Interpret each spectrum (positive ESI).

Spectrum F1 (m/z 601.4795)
89.059 [1]
109.100 [1] <C8H13+>
123.041 [2]
123.116 [1]
133.085 [1]
209.078 [2] <C9H14NaO4+>
305.158 [1]
513.463 [16]
539.480 [4] <C35H64NaO2+ (CH2O3 lost)>
541.412 [1]
543.443 [1]
555.464 [1]
583.467 [5] <C36H64NaO4+ (H2O lost)>
601.477 [100] <C36H66NaO5+ precursor>
Annotation: Ion formula probably C36H66NaO5+. Eluted at 11.4 min.

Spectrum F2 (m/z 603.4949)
69.044 [3]
125.021 [2] <C4H6NaO3+>
375.323 [3] <C23H44NaO2+>
417.367 [2] <C26H50NaO2+>
459.416 [8] <C29H56NaO2+>
497.465 [2]
515.480 [34]
527.441 [5] <C33H60NaO3+ (C3H8O2 lost)>
541.494 [12] <C35H66NaO2+ (CH2O3 lost)>
543.436 [9] <C33H60NaO4+ (C3H8O lost)>
545.454 [14]
557.485 [2]
585.482 [12] <C36H66NaO4+ (H2O lost)>
603.495 [100] <C36H68NaO5+ precursor>
Annotation: Likely formula C36H68O5 ([M+Na]+, ion C36H68NaO5+). Eluted at 11.4 min.

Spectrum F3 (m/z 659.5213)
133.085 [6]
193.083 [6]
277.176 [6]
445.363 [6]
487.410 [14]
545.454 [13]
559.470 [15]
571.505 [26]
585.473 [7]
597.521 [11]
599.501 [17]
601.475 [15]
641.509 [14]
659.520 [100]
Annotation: Precursor loses H2O to 641.509, C2H4O2 to 599.501. Eluted at 11.5 min.

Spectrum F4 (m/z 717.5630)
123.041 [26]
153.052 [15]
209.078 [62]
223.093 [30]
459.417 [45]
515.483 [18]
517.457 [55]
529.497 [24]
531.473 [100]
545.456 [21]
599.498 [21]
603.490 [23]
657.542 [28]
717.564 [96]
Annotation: Precursor loses C2H4O2 to 657.542. Eluted at 11.5 min.

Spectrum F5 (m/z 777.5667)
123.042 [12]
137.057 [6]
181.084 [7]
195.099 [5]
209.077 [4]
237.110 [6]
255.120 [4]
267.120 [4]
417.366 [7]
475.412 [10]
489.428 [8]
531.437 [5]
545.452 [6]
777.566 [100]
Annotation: Tentatively CCCCCCCCCCCCCCCCCCOCCOCCOCCOCCOCCOCCOCCOCCOCCOCCOCCO or a related isomer (C40H82O12, [M+Na]+). Likely class: Organooxygen compounds. Another ion of the same compound would help confirm this. Eluted at 11.6 min.

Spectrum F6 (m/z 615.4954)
58.055 [2]
68.084 [2]
89.060 [5]
133.086 [6]
193.083 [3] <C9H14NaO3+>
427.711 [2]
527.479 [46]
542.023 [2]
553.496 [15]
560.552 [2]
571.501 [6]
597.482 [18] <C37H66NaO4+ (H2O lost)>
608.186 [2]
615.492 [100] <C37H68NaO5+ precursor>
Annotation: Likely formula C37H68O5 ([M+Na]+, ion C37H68NaO5+). Eluted at 11.6 min.
Structure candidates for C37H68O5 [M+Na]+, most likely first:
9% reticulation-1, CCCCCCCCCCCCC(O)C1CCC(C(O)CCCCCCCCCCCCCCC2=CC(C)OC2=O)O1
9% CCCCCCCCCCCCC=CCCC(O)C(O)CCCCCCC(O)CCCCCCCC1=CC(C)OC1=O
5% CCCCCCC=CCCCCCCCC(=O)C(O)(C(=O)CCCCCCCC=CCCCCCCCC)C(O)CO
3% uvariamicin-I, CCCCCCCCCCCCCCC(O)C1CCC(C(O)CCCCCCCCCCCCC2=CC(C)OC2=O)O1
74% other

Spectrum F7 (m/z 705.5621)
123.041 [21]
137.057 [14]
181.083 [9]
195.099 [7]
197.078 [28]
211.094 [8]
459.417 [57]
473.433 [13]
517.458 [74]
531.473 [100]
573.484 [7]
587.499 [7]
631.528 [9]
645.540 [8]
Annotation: Ranked ion formulas (unconfirmed): C41H78NaO7+ (92% of fragment height). Eluted at 11.7 min.

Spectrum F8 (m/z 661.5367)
123.041 [35]
153.051 [13] <C6H10NaO3+>
193.082 [10] <C9H14NaO3+>
195.099 [18] <C9H16NaO3+>
405.222 [25]
467.375 [15]
489.350 [45]
489.421 [69]
547.468 [100] <C33H64NaO4+>
559.459 [12]
561.483 [57]
587.503 [16] <C38H67O4+ (CH7NaO2 lost)>
601.518 [29] <C39H69O4+ (H5NaO2 lost)>
643.513 [10]
Annotation: Likely formula C39H74O6 ([M+Na]+, ion C39H74NaO6+). Likely class: Glycerolipids. This scan alone may not settle the call. Eluted at 11.7 min.

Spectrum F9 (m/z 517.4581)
459.416 [43] <C29H56NaO2+ (C3H6O lost)>
460.418 [1]
517.458 [100] <C32H62NaO3+ precursor>
Annotation: Ion formula probably C32H62NaO3+. Eluted at 11.8 min.

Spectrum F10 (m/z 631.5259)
123.041 [19]
125.021 [6] <C4H6NaO3+>
137.056 [5] <C6H10NaO2+>
153.053 [6] <C6H10NaO3+>
417.368 [5] <C26H50NaO2+>
459.416 [69] <C29H56NaO2+>
515.440 [7] <C32H60NaO3+>
517.458 [100]
529.458 [6]
531.474 [89]
557.483 [6]
571.508 [13] <C38H67O3+ (H5NaO2 lost)>
573.484 [27]
631.527 [82] <C38H72NaO5+ precursor>
Annotation: Ion formula probably C38H72NaO5+. Eluted at 11.9 min.

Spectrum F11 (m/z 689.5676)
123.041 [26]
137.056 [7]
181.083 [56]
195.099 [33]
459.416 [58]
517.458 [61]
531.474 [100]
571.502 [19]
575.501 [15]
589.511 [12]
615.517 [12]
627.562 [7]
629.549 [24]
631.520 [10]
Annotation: Ranked ion formulas (unconfirmed): C41H78NaO6+ (83% of fragment height). Eluted at 11.9 min.

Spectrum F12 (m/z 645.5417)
71.089 [2]
133.086 [4]
177.110 [2]
403.777 [2]
417.367 [3]
499.485 [5]
501.461 [11] <C32H62NaO2+>
557.526 [40]
569.487 [6] <C36H66NaO3+ (C3H8O2 lost)>
583.543 [11]
585.487 [9]
587.500 [14]
627.533 [12] <C39H72NaO4+ (H2O lost)>
645.541 [100] <C39H74NaO5+ precursor>
Annotation: Ion formula probably C39H74NaO5+. Eluted at 12.0 min.

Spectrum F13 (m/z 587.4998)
88.952 [2]
109.101 [2] <C8H13+>
114.045 [2] <C9H6+•>
123.041 [13]
161.130 [1]
261.009 [2]
335.413 [1]
398.172 [2]
446.494 [1]
499.484 [14]
525.495 [5]
529.456 [4] <C33H62NaO3+ (C3H6O lost)>
569.489 [15] <C36H66NaO3+ (H2O lost)>
587.498 [100] <C36H68NaO4+ precursor>
Annotation: Likely formula C36H68O4 ([M+Na]+, ion C36H68NaO4+). Eluted at 12.3 min.

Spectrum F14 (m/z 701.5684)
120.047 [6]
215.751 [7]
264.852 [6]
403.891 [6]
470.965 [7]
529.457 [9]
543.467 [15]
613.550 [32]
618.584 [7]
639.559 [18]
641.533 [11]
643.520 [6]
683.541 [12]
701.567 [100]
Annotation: Ion formula probably C42H78NaO6+. Another ion of the same compound would help confirm this. Eluted at 12.4 min.

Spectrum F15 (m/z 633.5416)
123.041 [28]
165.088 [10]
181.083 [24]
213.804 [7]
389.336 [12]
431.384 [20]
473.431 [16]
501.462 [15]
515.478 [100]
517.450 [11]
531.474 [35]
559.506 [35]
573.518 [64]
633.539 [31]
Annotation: Precursor loses C2H4O2 to 573.518. Ranked ion formulas (unconfirmed): C38H74NaO5+ (75% of fragment height). Eluted at 12.5 min.

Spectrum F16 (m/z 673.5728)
123.041 [21]
125.020 [8] <C4H6NaO3+>
133.086 [6]
153.052 [9] <C6H10NaO3+>
373.343 [8] <C24H46NaO+>
459.336 [7]
459.417 [5]
501.463 [59]
559.504 [78]
573.519 [100] <C36H70NaO3+>
599.530 [10]
613.544 [15]
615.527 [16]
673.572 [51] <C41H78NaO5+ precursor>
Annotation: Ion formula probably C41H78NaO5+. Eluted at 12.7 min.

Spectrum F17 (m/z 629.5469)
73.093 [2]
89.060 [2]
123.117 [2] <C9H15+>
133.085 [2]
135.032 [1]
162.809 [1]
267.165 [1]
459.562 [2]
556.042 [1]
569.488 [4] <C36H66NaO3+ (C3H8O lost)>
571.505 [35]
572.303 [1]
585.549 [1]
629.548 [100] <C39H74NaO4+ precursor>
Annotation: Ion formula probably C39H74NaO4+. Eluted at 12.7 min.

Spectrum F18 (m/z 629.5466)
89.059 [3]
111.005 [6] <C3H4NaO3+>
127.126 [5]
133.085 [6]
193.083 [5] <C9H14NaO3+>
202.898 [3]
227.204 [3]
233.732 [3]
382.056 [3]
516.022 [3]
541.529 [52] <C36H70NaO+ (C3H4O3 lost)>
567.544 [16] <C38H72NaO+ (CH2O3 lost)>
611.536 [62] <C39H72NaO3+ (H2O lost)>
629.549 [100] <C39H74NaO4+ precursor>
Annotation: Ion formula probably C39H74NaO4+. Eluted at 13.2 min.

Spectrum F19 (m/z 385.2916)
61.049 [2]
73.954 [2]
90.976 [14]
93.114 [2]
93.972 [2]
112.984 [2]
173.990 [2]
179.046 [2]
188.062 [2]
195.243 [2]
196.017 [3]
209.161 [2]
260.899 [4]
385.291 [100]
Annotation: Ion formula C20H42NaO5+; adduct and structure open. Another ion of the same compound would help confirm this. Eluted at 13.9 min.

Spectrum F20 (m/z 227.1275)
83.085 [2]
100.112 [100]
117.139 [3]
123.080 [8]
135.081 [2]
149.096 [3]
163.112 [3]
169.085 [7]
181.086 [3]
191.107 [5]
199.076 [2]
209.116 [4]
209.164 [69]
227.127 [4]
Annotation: Ion formula probably C12H19O4+. Another ion of the same compound would help confirm this. Much of the strong signal is not assigned to this ion. Eluted at 15.1 min.

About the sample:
Mass spectrometer: LTQ Orbitrap Elite
Run type: standard
Material: sea spray aerosol on filter
Data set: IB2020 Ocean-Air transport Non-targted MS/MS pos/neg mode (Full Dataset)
